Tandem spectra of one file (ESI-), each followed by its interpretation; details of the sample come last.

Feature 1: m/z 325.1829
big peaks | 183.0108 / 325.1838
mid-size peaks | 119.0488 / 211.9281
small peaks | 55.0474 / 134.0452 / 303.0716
Tentative composition C18H29O3S-. Eluted at 0.2 min.

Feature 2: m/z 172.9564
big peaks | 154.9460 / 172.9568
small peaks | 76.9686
Reads as inorganic or metal-containing ion. Eluted at 6.8 min.

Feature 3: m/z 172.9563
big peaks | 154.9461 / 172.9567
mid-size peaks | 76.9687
Reads as inorganic or metal-containing ion. Eluted at 9.4 min.

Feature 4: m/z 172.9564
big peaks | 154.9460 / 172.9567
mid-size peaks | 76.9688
Reads as inorganic or metal-containing ion. A better scan would help confirm this. Eluted at 10.6 min.

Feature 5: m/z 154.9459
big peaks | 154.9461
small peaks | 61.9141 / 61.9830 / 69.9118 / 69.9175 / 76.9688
Reads as inorganic or metal-containing ion. Eluted at 12.0 min.

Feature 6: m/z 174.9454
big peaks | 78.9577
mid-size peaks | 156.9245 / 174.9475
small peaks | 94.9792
Reads as inorganic or metal-containing ion. Eluted at 12.5 min.

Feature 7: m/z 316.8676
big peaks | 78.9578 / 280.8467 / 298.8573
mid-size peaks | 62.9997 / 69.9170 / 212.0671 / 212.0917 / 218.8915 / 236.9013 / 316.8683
Reads as inorganic or metal-containing ion. Eluted at 16.7 min.

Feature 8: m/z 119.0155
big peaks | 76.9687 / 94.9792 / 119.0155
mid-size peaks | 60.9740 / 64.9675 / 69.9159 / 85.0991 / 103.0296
Reads as inorganic or metal-containing ion. Eluted at 18.6 min.

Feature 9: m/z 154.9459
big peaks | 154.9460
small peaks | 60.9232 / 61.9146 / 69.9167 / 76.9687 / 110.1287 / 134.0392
Reads as inorganic or metal-containing ion. Eluted at 19.7 min.

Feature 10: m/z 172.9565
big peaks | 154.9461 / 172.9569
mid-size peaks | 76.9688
Reads as inorganic or metal-containing ion. Eluted at 22.4 min.

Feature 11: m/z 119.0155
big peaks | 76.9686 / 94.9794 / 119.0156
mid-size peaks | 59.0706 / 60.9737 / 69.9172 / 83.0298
Reads as inorganic or metal-containing ion. Eluted at 22.5 min.

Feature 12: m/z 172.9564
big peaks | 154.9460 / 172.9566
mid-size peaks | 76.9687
Reads as inorganic or metal-containing ion. A better scan would help confirm this. Eluted at 23.6 min.

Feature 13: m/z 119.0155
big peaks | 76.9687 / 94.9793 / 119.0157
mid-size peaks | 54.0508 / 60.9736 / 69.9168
Reads as inorganic or metal-containing ion. Eluted at 24.0 min.

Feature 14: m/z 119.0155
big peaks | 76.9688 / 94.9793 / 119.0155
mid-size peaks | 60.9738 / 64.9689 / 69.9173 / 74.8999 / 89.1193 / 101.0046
Reads as inorganic or metal-containing ion. Eluted at 25.3 min.

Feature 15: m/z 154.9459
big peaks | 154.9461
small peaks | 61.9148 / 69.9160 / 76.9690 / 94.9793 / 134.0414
Reads as inorganic or metal-containing ion. Eluted at 29.2 min.

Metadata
MS platform: Thermo Q Exactive Orbitrap
Run type: blank
Study: Exogenous L-serine supply protects against retinopathy of prematurity in a murine model
